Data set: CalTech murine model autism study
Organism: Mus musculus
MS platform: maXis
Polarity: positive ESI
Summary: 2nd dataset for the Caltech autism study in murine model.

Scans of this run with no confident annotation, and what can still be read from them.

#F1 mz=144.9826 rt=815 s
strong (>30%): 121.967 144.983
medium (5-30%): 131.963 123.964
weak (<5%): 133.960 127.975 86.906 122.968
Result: Likely inorganic or metal-containing ion. (p = 0.80)

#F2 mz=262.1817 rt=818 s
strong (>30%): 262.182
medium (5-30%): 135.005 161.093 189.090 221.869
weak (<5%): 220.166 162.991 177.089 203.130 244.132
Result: Ion formula probably C16H24NO2+. This scan alone may not settle the call.

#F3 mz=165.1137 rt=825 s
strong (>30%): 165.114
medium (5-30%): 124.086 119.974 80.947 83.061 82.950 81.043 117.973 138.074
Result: Ion formula probably C8H13N4+. This scan alone may not settle the call.

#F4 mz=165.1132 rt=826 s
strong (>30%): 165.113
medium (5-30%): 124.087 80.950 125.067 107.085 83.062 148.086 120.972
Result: Ion formula probably C8H13N4+.

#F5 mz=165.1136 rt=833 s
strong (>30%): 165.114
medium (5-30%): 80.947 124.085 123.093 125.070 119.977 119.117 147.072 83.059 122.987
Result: Ion formula probably C8H13N4+. This scan alone may not settle the call.

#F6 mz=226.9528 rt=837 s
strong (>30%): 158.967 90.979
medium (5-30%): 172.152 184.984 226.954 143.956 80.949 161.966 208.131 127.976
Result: Reads as salt cluster ion (C3HO4F3Na3+). This scan alone may not settle the call. (p = 0.95)

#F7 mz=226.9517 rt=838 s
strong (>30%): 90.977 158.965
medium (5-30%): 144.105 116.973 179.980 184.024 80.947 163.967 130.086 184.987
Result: Likely inorganic or metal-containing ion. (p = 0.80)

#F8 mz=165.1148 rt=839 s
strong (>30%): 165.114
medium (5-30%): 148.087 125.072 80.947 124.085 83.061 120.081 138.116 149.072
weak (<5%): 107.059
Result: Ion formula probably C8H13N4+. This scan alone may not settle the call.

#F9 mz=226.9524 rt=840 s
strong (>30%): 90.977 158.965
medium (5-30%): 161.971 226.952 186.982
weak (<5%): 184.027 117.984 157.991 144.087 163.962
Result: Reads as salt cluster ion (C3HO4F3Na3+). (p = 0.97)

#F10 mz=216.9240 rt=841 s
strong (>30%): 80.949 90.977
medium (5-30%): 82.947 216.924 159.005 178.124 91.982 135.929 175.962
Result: Reads as salt cluster ion (C2O2ClF3Na3+). (p = 0.97)

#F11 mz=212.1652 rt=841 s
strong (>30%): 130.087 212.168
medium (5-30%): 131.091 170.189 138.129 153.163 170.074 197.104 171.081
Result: Formula candidates: C12H22NO2+, score 0.26.

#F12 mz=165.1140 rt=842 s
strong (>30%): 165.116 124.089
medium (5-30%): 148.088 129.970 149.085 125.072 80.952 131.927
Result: Mass differences fit NH3 to 148.088.

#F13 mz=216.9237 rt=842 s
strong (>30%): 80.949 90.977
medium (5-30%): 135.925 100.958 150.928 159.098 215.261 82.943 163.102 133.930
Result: Reads as salt cluster ion (C2O2ClF3Na3+). (p = 0.97)

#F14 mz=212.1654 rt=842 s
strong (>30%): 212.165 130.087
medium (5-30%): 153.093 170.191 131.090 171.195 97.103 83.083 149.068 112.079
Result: Ion formula C12H22NO2+; adduct and structure open. This scan alone may not settle the call.

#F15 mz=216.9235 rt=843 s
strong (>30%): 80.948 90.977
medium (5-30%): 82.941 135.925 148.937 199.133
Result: Reads as salt cluster ion (C2O2ClF3Na3+). (p = 0.97)

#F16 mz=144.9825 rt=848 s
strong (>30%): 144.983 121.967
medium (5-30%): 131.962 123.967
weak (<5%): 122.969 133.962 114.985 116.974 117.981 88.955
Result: Likely inorganic or metal-containing ion. (p = 0.80)

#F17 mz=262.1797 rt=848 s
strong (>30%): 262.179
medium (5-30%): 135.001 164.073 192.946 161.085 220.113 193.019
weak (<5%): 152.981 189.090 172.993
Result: Ion formula probably C16H24NO2+.

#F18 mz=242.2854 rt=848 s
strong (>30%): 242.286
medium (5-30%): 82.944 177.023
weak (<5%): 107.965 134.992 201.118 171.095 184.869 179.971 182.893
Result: Ion formula probably C16H36N+. This scan alone may not settle the call.

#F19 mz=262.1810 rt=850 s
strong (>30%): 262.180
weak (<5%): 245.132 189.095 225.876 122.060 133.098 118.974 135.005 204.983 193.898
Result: Ion formula probably C16H24NO2+. This scan alone may not settle the call.

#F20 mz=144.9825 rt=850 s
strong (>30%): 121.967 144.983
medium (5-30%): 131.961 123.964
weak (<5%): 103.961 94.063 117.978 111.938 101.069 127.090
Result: Likely inorganic or metal-containing ion. (p = 0.80)

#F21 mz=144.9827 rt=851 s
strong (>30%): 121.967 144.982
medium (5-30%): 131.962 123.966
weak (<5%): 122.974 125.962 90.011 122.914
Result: Likely inorganic or metal-containing ion. This scan alone may not settle the call. (p = 0.74)

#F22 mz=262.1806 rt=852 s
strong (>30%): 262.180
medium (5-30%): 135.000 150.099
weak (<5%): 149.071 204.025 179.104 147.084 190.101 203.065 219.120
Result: Ion formula C16H24NO2+; adduct and structure open. This scan alone may not settle the call.

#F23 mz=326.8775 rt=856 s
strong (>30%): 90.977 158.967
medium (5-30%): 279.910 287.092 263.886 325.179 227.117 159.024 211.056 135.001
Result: Likely inorganic or metal-containing ion. This scan alone may not settle the call. (p = 0.62)

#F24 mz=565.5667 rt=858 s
strong (>30%): 565.568 [C36H73N2O2+ (precursor)] 282.279 [C18H36NO+] 310.310 [C20H40NO+]
medium (5-30%): 327.343 299.310 283.290 309.327 [C20H41N2+] 281.295 [C18H37N2+] 311.314 300.312
Result: Likely N-[2-(hexadecanoylamino)ethyl]octadecanamide, CCCCCCCCCCCCCCCCCC(=O)NCCNC(=O)CCCCCCCCCCCCCCC or a close isomer (C36H72N2O2, [M+H]+). Likely class: Fatty Acyls. This scan alone may not settle the call. (p = 0.74).
Possible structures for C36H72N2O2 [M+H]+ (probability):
  N-[2-(hexadecanoylamino)ethyl]octadecanamide, CCCCCCCCCCCCCCCCCC(=O)NCCNC(=O)CCCCCCCCCCCCCCC 74%
  other 26%

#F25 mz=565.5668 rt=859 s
strong (>30%): 565.568 [C36H73N2O2+ (precursor)] 282.279 [C18H36NO+] 310.310 [C20H40NO+]
medium (5-30%): 327.338 [C20H43N2O+] 311.316 283.283 309.328 [C20H41N2+] 281.301 299.309 562.324
Result: Tentatively N-[2-(hexadecanoylamino)ethyl]octadecanamide, CCCCCCCCCCCCCCCCCC(=O)NCCNC(=O)CCCCCCCCCCCCCCC or a related isomer (C36H72N2O2, [M+H]+). This scan alone may not settle the call. (p = 0.69).
Possible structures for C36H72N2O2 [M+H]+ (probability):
  N-[2-(hexadecanoylamino)ethyl]octadecanamide, CCCCCCCCCCCCCCCCCC(=O)NCCNC(=O)CCCCCCCCCCCCCCC 69%
  other 31%

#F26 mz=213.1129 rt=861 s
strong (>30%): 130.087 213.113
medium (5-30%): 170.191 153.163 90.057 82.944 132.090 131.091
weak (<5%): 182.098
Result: Unassigned.

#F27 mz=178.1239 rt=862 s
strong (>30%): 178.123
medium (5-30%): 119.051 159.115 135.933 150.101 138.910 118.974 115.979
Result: Ion formula C11H16NO+; adduct and structure open. This scan alone may not settle the call.

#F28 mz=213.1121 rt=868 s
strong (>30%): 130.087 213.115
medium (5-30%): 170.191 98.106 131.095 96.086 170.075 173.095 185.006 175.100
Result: No annotation.

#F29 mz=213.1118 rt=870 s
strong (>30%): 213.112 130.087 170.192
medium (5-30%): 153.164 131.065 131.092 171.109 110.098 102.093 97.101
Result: Unassigned.

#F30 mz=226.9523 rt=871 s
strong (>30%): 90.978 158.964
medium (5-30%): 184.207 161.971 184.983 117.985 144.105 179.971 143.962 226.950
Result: Likely inorganic or metal-containing ion. (p = 0.80)

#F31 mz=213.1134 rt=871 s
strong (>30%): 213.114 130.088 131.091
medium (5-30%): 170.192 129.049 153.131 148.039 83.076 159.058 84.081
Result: Unassigned.

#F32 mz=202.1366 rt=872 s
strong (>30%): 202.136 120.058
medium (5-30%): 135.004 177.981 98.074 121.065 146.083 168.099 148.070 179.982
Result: Ion formula C11H21ClN+; adduct and structure open. This scan alone may not settle the call.

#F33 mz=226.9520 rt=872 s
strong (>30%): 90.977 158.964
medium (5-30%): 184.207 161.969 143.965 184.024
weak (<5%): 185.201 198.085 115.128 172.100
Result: Reads as salt cluster ion (C3HO4F3Na3+). (p = 0.97)

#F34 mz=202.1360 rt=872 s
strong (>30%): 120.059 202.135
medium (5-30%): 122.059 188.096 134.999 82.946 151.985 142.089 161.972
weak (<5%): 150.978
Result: Ion formula C11H21ClN+; adduct and structure open. This scan alone may not settle the call. Some main peaks are unassigned, so the spectrum may be mixed.
